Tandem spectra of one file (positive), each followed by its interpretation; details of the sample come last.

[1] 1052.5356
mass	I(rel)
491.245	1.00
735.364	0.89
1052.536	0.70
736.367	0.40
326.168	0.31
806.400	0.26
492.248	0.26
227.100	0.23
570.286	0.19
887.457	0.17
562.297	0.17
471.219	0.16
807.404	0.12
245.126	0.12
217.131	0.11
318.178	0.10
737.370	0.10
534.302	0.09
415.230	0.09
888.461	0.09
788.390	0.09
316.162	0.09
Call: [M+H]+ of C55H73N9O12; a weak lead is CC(NC(=O)C(NC(=O)C(N)Cc1ccccc1)C(C)C)C(=O)N1CCCC1C(=O)NC(Cc1ccccc1)C(=O)N1CCCC1C(=O)NC(CCC(=O)O)C(=O)NC(C(=O)NC(Cc1ccccc1)C(=O)O)C(C)C or something close to it. Class: Carboxylic acids and derivatives. RT = 267 s.
Annotated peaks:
- 217.131 C13H17N2O+
- 245.126 C14H17N2O2+
- 1052.536 C55H74N9O12+ (precursor)
Ranked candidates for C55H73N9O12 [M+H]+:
- CC(NC(=O)C(NC(=O)C(N)Cc1ccccc1)C(C)C)C(=O)N1CCCC1C(=O)NC(Cc1ccccc1)C(=O)N1CCCC1C(=O)NC(CCC(=O)O)C(=O)NC(C(=O)NC(Cc1ccccc1)C(=O)O)C(C)C 67%
- none of these 33%

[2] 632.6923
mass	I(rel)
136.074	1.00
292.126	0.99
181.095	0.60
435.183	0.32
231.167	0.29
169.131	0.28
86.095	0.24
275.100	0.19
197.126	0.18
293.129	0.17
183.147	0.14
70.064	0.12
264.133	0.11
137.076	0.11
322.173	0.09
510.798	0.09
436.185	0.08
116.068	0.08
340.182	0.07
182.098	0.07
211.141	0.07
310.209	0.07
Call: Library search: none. No formula scored well. Fragments with one fitting formula: 86.095 C5H12N+, 70.064 C4H8N+. Possible markers: 86.095 (leucine or isoleucine immonium). RT = 269 s

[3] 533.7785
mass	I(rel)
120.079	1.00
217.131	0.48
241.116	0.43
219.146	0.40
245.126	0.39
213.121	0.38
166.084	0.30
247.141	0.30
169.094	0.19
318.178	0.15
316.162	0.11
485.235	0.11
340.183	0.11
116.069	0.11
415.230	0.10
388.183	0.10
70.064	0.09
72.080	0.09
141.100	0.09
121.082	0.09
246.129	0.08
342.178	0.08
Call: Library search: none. No formula scored well. Fragments with one fitting formula: 116.069 C5H10NO2+, 72.080 C4H10N+, 70.064 C4H8N+. RT = 279 s

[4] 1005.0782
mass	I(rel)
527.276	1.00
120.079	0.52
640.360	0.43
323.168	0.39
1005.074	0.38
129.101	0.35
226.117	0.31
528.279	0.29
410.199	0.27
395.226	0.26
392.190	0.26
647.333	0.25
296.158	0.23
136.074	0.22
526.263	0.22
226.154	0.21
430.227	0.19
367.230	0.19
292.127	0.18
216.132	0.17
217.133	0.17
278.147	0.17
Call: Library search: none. No formula scored well. RT = 272 s

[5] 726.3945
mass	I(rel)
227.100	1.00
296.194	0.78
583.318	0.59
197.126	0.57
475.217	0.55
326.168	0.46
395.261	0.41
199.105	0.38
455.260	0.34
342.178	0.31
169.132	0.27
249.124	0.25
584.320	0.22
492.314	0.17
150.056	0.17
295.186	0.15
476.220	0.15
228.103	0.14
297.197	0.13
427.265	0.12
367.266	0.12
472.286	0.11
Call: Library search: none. No formula scored well. RT = 268 s

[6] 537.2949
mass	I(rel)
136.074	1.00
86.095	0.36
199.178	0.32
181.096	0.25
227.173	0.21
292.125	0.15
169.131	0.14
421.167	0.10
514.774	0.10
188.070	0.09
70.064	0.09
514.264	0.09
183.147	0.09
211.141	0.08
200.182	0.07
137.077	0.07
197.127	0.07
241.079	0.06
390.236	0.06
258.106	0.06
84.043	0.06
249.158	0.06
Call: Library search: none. Candidate ion formulas, none certain: C28H45N2O6S+ (score 0.13, explains 85%). Fragments with one fitting formula: 86.095 C5H12N+, 70.064 C4H8N+. Possible markers: 86.095 (leucine or isoleucine immonium). RT = 275 s

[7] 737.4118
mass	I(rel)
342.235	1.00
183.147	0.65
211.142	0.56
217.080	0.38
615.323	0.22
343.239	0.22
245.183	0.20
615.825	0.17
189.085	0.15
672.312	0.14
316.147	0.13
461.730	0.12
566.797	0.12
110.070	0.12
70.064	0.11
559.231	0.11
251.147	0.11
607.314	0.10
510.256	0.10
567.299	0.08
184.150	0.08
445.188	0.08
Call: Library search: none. No formula scored well. Fragments with one fitting formula: 70.064 C4H8N+. RT = 268 s

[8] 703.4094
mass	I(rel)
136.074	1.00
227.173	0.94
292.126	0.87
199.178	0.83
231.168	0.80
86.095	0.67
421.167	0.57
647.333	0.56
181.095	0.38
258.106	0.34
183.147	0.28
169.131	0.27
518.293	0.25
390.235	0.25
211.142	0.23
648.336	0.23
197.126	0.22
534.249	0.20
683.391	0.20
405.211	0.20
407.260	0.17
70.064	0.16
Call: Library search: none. No formula scored well. Fragments with one fitting formula: 86.095 C5H12N+, 70.064 C4H8N+. Possible markers: 86.095 (leucine or isoleucine immonium), 70.064 (proline immonium). RT = 275 s

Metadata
Sample origin: Mus musculus
MS platform: impact
Preparation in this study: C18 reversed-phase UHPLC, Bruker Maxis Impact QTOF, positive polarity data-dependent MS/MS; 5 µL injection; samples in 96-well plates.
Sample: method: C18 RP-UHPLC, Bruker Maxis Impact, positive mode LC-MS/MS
